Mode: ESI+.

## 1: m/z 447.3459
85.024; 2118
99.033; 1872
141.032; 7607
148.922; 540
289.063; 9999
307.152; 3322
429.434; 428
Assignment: Tentative composition C28H47O4+. A better scan would help confirm this. Much of the strong signal is not assigned to this ion. Retention time: 88.5 min.

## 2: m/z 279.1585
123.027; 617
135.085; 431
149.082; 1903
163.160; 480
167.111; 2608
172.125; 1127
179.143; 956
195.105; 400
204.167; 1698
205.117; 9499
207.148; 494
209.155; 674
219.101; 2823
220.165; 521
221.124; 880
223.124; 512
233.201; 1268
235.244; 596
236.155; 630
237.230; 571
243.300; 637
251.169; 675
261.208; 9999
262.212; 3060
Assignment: The ion is C16H23O4+. A better scan would help confirm this. Much of the strong signal is not assigned to this ion. Retention time: 88.5 min.

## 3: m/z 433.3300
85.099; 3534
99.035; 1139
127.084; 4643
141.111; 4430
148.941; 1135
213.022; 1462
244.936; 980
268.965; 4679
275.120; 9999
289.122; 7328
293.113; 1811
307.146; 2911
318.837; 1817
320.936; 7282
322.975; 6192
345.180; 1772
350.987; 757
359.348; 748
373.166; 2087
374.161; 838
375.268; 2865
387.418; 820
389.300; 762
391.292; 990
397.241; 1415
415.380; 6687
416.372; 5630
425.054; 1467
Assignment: Tentative composition C27H45O4+. A better scan would help confirm this. Much of the strong signal is not assigned to this ion. Retention time: 88.5 min.

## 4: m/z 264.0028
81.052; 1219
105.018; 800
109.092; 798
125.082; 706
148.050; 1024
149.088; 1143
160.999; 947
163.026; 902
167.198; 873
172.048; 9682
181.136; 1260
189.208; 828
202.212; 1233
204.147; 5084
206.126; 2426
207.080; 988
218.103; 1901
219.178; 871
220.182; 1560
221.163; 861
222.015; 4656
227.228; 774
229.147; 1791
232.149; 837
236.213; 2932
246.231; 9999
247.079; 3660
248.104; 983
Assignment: Tentative composition C4H12NO8P2+. A better scan would help confirm this. Retention time: 88.6 min.

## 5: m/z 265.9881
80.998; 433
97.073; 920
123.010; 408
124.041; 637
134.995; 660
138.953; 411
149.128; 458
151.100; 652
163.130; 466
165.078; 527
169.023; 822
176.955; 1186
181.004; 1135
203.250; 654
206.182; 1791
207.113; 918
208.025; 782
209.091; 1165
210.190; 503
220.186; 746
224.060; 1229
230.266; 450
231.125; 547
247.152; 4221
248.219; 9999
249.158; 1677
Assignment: Likely inorganic or metal-containing ion. A better scan would help confirm this. Retention time: 88.6 min.

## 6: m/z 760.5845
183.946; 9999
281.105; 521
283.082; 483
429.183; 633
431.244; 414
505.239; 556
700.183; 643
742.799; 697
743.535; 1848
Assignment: The ion is C42H83NO8P+. A better scan would help confirm this. Much of the strong signal is not assigned to this ion. Retention time: 88.7 min.

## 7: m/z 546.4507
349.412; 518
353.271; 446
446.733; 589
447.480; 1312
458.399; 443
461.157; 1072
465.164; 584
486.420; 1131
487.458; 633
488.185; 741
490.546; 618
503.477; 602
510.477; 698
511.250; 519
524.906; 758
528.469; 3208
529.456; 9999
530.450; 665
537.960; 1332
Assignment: Tentative composition C34H60NO4+. A better scan would help confirm this. Much of the strong signal is not assigned to this ion. Retention time: 88.9 min.

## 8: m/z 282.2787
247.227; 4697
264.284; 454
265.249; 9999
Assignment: Tentative composition C18H36NO+. Retention time: 88.9 min.

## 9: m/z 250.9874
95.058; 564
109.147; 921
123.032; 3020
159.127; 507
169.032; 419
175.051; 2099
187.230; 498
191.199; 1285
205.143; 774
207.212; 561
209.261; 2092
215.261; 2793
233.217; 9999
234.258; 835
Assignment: Likely inorganic or metal-containing ion. A better scan would help confirm this. Retention time: 89.0 min.

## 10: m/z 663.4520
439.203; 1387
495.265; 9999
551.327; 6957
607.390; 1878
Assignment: [M+H]+ of C42H63O4P; best candidate, uncertain: Tris(2,4-di-tert-butylphenyl)phosphate, CC(C)(C)c1ccc(OP(=O)(Oc2ccc(C(C)(C)C)cc2C(C)(C)C)Oc2ccc(C(C)(C)C)cc2C(C)(C)C)c(C(C)(C)C)c1. Class: Organic phosphoric acids and derivatives. Retention time: 89.1 min.
Peak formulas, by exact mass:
  607.390 C38H56O4P+ loss of C4H8
  551.327 C34H48O4P+ loss of C8H16
  495.265 C30H40O4P+ loss of C12H24
  439.203 C26H32O4P+
Candidates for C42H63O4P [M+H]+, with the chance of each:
  Tris(2,4-di-tert-butylphenyl)phosphate, CC(C)(C)c1ccc(OP(=O)(Oc2ccc(C(C)(C)C)cc2C(C)(C)C)Oc2ccc(C(C)(C)C)cc2C(C)(C)C)c(C(C)(C)C)c1, p=0.54
  tris(3,5-ditert-butylphenyl) phosphate, CC(C)(C)c1cc(OP(=O)(Oc2cc(C(C)(C)C)cc(C(C)(C)C)c2)Oc2cc(C(C)(C)C)cc(C(C)(C)C)c2)cc(C(C)(C)C)c1, p=0.04
  something else, p=0.42

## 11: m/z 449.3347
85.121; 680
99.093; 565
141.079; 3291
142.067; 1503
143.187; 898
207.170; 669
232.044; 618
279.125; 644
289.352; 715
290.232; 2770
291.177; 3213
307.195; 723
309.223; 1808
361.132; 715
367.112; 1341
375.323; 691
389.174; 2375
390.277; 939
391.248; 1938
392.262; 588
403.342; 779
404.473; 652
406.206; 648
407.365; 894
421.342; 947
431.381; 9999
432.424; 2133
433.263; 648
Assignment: Tentative composition C26H45N2O4+. A better scan would help confirm this. Retention time: 89.1 min.

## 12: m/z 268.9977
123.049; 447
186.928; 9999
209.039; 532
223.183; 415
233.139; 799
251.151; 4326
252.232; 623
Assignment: Probably not a sample metabolite as such: salt cluster ion, C6H9O6Na4+. A better scan would help confirm this. Retention time: 89.2 min.

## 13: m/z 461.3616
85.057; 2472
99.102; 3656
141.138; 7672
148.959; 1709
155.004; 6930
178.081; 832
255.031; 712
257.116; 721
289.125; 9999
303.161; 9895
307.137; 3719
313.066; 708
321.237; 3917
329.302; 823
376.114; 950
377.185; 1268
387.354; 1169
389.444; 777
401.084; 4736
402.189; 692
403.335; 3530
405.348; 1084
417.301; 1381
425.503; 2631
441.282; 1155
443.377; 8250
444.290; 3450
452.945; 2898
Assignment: Tentative composition C29H49O4+. A better scan would help confirm this. Much of the strong signal is not assigned to this ion. Retention time: 89.3 min.

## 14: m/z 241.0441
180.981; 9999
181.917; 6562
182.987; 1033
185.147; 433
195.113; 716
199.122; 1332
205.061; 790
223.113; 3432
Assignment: Likely inorganic or metal-containing ion. Retention time: 89.3 min.

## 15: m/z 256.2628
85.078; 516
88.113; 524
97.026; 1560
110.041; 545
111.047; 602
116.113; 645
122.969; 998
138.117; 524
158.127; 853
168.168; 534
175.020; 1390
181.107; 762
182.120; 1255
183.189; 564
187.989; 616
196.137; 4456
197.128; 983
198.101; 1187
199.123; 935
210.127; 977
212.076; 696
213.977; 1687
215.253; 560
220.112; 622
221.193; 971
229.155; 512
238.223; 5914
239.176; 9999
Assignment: Tentative composition C16H34NO+. Retention time: 89.4 min.

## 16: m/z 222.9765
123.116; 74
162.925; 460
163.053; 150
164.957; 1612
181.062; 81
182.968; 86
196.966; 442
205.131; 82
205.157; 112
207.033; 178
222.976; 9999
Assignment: Likely inorganic or metal-containing ion. Retention time: 89.4 min.

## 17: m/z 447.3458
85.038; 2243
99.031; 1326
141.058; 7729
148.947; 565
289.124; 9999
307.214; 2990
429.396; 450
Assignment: Tentative composition C28H47O4+. A better scan would help confirm this. Much of the strong signal is not assigned to this ion. Retention time: 89.5 min.

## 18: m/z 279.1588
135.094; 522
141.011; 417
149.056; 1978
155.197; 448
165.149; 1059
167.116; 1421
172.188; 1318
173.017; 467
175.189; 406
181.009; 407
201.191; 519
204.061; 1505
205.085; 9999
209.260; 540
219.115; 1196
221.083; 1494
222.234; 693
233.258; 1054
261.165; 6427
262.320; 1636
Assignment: The ion is C16H23O4+. A better scan would help confirm this. Retention time: 89.5 min.

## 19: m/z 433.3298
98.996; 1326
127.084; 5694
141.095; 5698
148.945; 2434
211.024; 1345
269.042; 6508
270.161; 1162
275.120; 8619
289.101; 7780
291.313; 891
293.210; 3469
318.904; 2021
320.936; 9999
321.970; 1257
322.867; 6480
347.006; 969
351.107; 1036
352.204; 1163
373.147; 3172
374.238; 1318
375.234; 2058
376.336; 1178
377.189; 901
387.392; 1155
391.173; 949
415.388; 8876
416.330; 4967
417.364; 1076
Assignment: Tentative composition C27H45O4+. Much of the strong signal is not assigned to this ion. Retention time: 89.6 min.

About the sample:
Sample origin: Homo sapiens
Instrument: LTQ Orbitrap Velos
Study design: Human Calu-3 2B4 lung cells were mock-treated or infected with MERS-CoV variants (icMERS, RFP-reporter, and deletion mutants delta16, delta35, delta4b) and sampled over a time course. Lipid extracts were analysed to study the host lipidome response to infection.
Treatment: MERS-CoV delta16 mutant infection
Method: lipidomics, positive mode
Material: Calu-3 2B4 cells
Time: 7 hours
Project: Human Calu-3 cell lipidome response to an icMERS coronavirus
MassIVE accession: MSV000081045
